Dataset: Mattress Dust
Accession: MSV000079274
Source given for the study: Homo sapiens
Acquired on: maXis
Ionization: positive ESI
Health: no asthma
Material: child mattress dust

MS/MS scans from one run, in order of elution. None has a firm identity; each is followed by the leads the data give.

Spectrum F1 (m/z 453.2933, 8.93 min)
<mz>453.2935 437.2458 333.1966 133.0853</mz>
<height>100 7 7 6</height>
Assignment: Tentative composition C22H42N2NaO6+. Estimated probability 0.51.

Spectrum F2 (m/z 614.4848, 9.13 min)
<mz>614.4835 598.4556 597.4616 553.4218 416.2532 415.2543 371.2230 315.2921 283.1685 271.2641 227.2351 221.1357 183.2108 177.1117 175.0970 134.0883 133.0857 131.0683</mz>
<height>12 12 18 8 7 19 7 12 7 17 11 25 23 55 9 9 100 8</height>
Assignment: Mass differences fit NH3 to 597.4616. Tentative composition C31H68NO10+. This scan alone may not settle the call. Estimated probability 0.67.
Candidates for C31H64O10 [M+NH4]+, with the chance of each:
- CCCCCCCCCCCCCOCCOCCOCCOCCOCCOCCOCCOCCOCCO (0.18)
- CC(C)CCCCCCCCCCOCCOCCOCCOCCOCCOCCOCCOCCOCCO (0.03)
- other (0.79)

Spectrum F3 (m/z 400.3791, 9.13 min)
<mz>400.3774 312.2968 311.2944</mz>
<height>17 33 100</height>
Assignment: [M]+ of C24H50NO3; a weak lead is 2-hydroxyethyl-dimethyl-(2-octadecanoyloxyethyl)azanium, CCCCCCCCCCCCCCCCCC(=O)OCC[N+](C)(C)CCO or something close to it. Estimated probability 0.59.
Candidates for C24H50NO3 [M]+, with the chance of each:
- 2-hydroxyethyl-dimethyl-(2-octadecanoyloxyethyl)azanium, CCCCCCCCCCCCCCCCCC(=O)OCC[N+](C)(C)CCO (0.59)
- other (0.41)

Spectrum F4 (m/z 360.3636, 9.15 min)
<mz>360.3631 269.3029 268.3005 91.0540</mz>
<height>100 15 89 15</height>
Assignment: Main product ions: 268.3005 C18H38N+, 91.0540 C7H7+. [M]+ of C25H46N; probably Cetalkonium, CCCCCCCCCCCCCCCC[N+](C)(C)Cc1ccccc1 or a near isomer. Estimated probability 0.83.
Candidates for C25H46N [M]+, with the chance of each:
- Cetalkonium, CCCCCCCCCCCCCCCC[N+](C)(C)Cc1ccccc1 (0.83)
- other (0.17)

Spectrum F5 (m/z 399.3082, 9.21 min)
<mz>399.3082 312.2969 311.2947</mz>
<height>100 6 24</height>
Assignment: [M+Na]+ of C21H44O5; a weak lead is 2-[2-[2-(2-tridecan-7-yloxyethoxy)ethoxy]ethoxy]ethanol, CCCCCCC(CCCCCC)OCCOCCOCCOCCO or something close to it. Class: Organooxygen compounds. This ion alone may not settle the call. Estimated probability 0.52.

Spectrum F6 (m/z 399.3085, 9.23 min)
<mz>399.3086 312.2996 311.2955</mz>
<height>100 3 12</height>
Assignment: [M+Na]+ of C21H44O5; a weak lead is 2-[2-[2-(2-tridecan-7-yloxyethoxy)ethoxy]ethoxy]ethanol, CCCCCCC(CCCCCC)OCCOCCOCCOCCO or something close to it. Class: Organooxygen compounds. This ion alone may not settle the call. Estimated probability 0.52.

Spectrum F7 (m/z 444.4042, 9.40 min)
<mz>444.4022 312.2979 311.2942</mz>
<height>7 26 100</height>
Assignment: Tentative composition C26H54NO4+. Estimated probability 0.68.
Candidates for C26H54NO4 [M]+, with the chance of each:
- CCCCCCCCCCCCCCCCCC(=O)OCC[N+](C)(C)CCOCCO (in silico) (0.11)
- other (0.89)

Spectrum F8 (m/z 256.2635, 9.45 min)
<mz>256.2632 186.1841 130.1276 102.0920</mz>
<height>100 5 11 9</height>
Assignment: Main product ions: 186.1841 C11H24NO+, 102.0920 C5H12NO+. C16H34NO+; most likely C16H33NO as [M+H]+. No structure assigned. Estimated probability 0.78.
Candidates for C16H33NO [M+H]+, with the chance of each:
- N-(7-methyloctyl)heptanamide, CCCCCCC(=O)NCCCCCCC(C)C (0.30)
- N-(9-methyldecyl)pentanamide, CCCCC(=O)NCCCCCCCCC(C)C (0.18)
- N-undecylpentanamide, CCCCCCCCCCCNC(=O)CCCC (0.13)
- N-nonylheptanamide, CCCCCCCCCNC(=O)CCCCCC (0.09)
- amylamine-C11:0, CCCCCCCCCCC(=O)NCCCCC (0.04)
- other (0.26)

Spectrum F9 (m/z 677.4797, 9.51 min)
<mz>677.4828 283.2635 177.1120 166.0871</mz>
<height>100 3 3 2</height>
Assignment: [M+Na]+ of C34H70O11; a weak lead is CCCCCCCCCCCCCCOCCOCCOCCOCCOCCOCCOCCOCCOCCOCCO or something close to it. Class: Organooxygen compounds. This ion alone may not settle the call. Estimated probability 0.51.

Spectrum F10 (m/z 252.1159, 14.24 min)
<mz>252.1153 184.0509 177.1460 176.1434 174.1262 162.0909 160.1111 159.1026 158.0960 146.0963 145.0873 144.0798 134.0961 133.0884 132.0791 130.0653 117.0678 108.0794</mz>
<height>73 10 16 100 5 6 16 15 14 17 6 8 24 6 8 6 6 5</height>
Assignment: Tentative formulas, best first: C12H18N3OS+ (82% of fragment height).

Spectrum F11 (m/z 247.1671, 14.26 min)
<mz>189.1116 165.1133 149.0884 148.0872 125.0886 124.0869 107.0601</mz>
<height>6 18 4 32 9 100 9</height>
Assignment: Peaks explained: 165.1133 C8H13N4+, 148.0872 C8H10N3+, 124.0869 C6H10N3+. Tentative composition C12H19N6+. Estimated probability 0.74.
